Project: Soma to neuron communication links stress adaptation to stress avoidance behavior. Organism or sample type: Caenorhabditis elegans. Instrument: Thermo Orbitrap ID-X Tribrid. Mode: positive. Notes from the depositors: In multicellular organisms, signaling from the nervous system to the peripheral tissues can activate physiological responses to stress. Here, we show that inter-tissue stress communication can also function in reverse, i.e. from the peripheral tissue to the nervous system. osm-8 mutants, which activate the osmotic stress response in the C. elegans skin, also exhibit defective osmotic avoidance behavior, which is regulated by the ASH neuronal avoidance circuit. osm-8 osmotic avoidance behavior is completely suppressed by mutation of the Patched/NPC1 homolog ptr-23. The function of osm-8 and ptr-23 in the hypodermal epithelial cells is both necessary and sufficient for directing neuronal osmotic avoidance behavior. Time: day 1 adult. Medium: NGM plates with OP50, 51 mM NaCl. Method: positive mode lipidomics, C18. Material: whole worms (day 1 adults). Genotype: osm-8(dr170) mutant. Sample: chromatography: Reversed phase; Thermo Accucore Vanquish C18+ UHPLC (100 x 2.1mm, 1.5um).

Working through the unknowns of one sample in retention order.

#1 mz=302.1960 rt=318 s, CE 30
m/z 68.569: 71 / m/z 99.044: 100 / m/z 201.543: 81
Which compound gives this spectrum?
Composition C15H28NO5+; not identified further. A better scan would help confirm this.

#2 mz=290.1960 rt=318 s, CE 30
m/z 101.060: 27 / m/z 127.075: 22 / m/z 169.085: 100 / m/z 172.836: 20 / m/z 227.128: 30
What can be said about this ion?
Tentative composition C14H28NO5+. A better scan would help confirm this. Much of the strong signal is not assigned to this ion. The spectrum may be mixed.

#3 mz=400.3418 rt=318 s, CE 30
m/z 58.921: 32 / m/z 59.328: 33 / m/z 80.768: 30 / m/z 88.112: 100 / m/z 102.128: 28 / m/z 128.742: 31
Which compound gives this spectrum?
Tentative composition C23H46NO4+. The spectrum may be mixed.
Assigned peaks: m/z 88.112 C5H14N+; m/z 102.128 C6H16N+

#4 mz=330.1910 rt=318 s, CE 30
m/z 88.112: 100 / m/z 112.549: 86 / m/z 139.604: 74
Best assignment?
Tentative composition C16H28NO6+. A better scan would help confirm this. The spectrum may be mixed.

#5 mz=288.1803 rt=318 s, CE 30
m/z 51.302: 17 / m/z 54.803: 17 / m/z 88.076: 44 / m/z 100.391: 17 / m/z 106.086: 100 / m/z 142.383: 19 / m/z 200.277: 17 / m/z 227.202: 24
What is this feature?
Composition C14H26NO5+; not identified further. A better scan would help confirm this. The spectrum may be mixed.
Assigned peaks: m/z 88.076 C4H10NO+; m/z 106.086 C4H12NO2+

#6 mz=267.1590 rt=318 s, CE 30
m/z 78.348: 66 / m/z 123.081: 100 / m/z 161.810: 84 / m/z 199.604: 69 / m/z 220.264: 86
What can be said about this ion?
Tentative composition C15H23O4+. Much of the strong signal is not assigned to this ion. The spectrum may be mixed.

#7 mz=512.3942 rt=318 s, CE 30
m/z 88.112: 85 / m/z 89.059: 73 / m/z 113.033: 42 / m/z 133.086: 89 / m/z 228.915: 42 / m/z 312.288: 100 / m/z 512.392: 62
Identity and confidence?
Ion C29H54NO6+, likely [M+H]+ of C29H53NO6; structure open. A better scan would help confirm this. The spectrum may be mixed.
Structure candidates for C29H53NO6 [M+H]+, most likely first: CCCCCCCCCCCCCC(=O)OCCN1C(C)(C)CC(OC(=O)CCC(=O)O)CC1(C)C (in silico), p=0.13; something else, p=0.87
Assigned peaks: m/z 88.112 C5H14N+; m/z 512.392 precursor

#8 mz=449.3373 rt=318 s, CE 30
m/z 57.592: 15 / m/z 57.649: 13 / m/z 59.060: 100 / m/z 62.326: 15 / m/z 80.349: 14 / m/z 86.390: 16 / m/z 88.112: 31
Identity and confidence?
Tentative composition C26H45N2O4+. A better scan would help confirm this.
Assigned peaks: m/z 59.060 C2H7N2+; m/z 88.112 C5H14N+

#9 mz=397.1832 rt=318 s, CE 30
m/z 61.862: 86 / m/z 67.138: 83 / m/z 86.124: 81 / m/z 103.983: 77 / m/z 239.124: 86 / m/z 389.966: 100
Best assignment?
Composition C18H30NaO8+; not identified further. A better scan would help confirm this. Much of the strong signal is not assigned to this ion.

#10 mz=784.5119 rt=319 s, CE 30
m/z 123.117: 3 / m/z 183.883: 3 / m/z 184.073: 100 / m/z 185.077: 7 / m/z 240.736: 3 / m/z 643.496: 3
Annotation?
A weak lead: PC 34:5;O2, C42H74NO10P, [M+H]+.
Assigned peaks: m/z 184.073 C5H15NO4P+

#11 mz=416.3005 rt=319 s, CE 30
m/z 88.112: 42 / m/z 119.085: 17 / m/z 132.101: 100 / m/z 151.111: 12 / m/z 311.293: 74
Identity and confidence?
Candidate ion formulas, none certain: C22H42NO6+ 0.83. Assuming C22H42NO6+: fragments: 311.293 C20H39O2+, 151.111 C10H15O+, 132.101 C6H14NO2+, 119.085 C9H11+, 88.112 C5H14N+. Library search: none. The spectrum may be mixed.

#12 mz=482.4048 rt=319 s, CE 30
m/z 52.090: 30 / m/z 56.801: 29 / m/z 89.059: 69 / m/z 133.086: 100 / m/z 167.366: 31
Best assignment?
Ion C25H56NO7+, likely [M+NH4]+ of C25H52O7; structure open. Likely class: Organooxygen compounds. The spectrum may be mixed.
Structure candidates for C25H52O7 [M+NH4]+, most likely first: CCCCCCCCCCCCCOCCOCCOCCOCCOCCOCCO, p=0.15; CC(C)CCCCCCCCCCOCCOCCOCCOCCOCCOCCO, p=0.05; something else, p=0.80

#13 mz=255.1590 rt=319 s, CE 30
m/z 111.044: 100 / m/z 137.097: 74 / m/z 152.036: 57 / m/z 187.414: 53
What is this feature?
Tentative composition C14H23O4+. A better scan would help confirm this.
Structure candidates for C14H22O4 [M+H]+, most likely first: CCOC(=O)C1=CC(OC(CC)CC)C2OC2C1, p=0.13; Tricholactone, COC1=CC(=O)OC(C(C)CC(C)CC(C)=O)C1, p=0.06; something else, p=0.81
Assigned peaks: m/z 111.044 C6H7O2+; m/z 137.097 C9H13O+

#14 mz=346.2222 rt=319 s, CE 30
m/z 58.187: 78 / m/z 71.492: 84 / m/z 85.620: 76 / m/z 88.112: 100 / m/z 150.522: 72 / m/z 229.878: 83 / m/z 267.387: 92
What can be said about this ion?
Tentative composition C17H32NO6+. A better scan would help confirm this. Much of the strong signal is not assigned to this ion.

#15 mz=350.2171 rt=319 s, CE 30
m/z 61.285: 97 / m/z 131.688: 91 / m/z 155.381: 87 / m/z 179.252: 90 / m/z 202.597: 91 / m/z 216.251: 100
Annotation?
Tentative composition C16H32NO7+. This ion alone may not settle the call. Much of the strong signal is not assigned to this ion.

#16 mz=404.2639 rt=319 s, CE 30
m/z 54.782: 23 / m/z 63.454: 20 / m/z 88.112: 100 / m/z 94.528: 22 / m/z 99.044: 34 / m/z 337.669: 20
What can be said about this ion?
Tentative composition C20H38NO7+.
Assigned peaks: m/z 88.112 C5H14N+; m/z 99.044 C5H7O2+

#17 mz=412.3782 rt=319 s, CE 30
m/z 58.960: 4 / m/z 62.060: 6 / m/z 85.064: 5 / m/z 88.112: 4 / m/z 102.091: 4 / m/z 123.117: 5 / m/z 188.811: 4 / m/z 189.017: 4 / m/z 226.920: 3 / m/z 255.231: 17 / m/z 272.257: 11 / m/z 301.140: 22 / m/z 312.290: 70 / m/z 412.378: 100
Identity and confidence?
Ion C25H50NO3+, likely [M+H]+ of C25H49NO3; structure open.
Structure candidates for C25H49NO3 [M+H]+, most likely first: CCCCCCCCCCCCCC(=O)OCCN1C(C)(C)CC(O)CC1(C)C (in silico), p=0.19; something else, p=0.81
Assigned peaks: m/z 62.060 C2H8NO+; m/z 85.064 C5H9O+; m/z 88.112 C5H14N+; m/z 102.091 C5H12NO+; m/z 123.117 C9H15+; m/z 255.231 C16H31O2+; m/z 272.257 C16H34NO2+; m/z 312.290 C19H38NO2+; m/z 412.378 precursor

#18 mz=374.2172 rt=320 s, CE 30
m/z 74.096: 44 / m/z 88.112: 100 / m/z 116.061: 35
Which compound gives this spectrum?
Tentative composition C18H32NO7+. A better scan would help confirm this. The spectrum may be mixed.
Assigned peaks: m/z 74.096 C4H12N+; m/z 88.112 C5H14N+; m/z 116.061 C9H8+•

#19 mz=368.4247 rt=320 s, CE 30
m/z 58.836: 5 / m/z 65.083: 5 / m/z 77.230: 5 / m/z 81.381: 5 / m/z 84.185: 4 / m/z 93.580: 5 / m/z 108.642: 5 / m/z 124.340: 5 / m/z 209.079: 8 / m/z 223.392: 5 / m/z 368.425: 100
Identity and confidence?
Tentative composition C25H54N+. A better scan would help confirm this. The spectrum may be mixed.

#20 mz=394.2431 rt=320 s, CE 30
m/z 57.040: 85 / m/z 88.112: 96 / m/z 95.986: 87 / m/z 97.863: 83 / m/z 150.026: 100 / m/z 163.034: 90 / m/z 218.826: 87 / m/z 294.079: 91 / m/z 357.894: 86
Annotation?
Tentative composition C18H36NO8+. This ion alone may not settle the call. Much of the strong signal is not assigned to this ion. The spectrum may be mixed.

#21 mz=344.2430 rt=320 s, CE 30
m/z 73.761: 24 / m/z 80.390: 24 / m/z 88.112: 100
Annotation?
Tentative composition C18H34NO5+. A better scan would help confirm this. The spectrum may be mixed.
Assigned peaks: m/z 88.112 C5H14N+

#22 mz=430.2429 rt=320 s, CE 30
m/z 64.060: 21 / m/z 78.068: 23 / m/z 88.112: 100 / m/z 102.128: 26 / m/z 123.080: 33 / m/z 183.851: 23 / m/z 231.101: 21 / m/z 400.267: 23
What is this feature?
Fragments with one fitting formula: 123.080 C8H11O+, 102.128 C6H16N+, 88.112 C5H14N+. No formula scored well. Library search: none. The spectrum may be mixed.
